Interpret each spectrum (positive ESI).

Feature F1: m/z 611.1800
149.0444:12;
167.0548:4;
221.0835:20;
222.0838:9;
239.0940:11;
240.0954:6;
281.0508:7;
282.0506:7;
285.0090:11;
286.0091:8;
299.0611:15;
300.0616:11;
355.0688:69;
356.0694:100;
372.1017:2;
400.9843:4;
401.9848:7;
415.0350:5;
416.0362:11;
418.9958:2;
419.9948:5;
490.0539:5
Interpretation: Likely siloxane background ion. Estimated probability 0.95. RT 1 s.

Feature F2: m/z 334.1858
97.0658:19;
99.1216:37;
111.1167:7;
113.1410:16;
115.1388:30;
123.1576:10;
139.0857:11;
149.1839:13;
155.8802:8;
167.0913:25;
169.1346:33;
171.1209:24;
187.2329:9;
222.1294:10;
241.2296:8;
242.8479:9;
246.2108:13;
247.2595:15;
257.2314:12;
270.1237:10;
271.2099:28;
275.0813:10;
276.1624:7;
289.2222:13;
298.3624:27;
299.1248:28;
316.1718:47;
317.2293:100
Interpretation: Low-mass fragments fit 111.1167 C8H15+, 97.0658 C6H9O+. RT 92 s.

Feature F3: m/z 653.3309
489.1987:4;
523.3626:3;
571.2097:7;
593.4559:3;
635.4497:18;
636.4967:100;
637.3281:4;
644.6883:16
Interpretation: Tentative composition C28H54NaO15+. Another ion of the same compound would help confirm this. RT 189 s.

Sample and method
Species: Homo sapiens
MS platform: LTQ Orbitrap Velos
Sample metadata: material: primary lung fibroblasts; time: 12 h; method: lipidomics LC-MS/MS, HSST3 column, positive mode; treatment: icMERS-CoV infection
Dataset: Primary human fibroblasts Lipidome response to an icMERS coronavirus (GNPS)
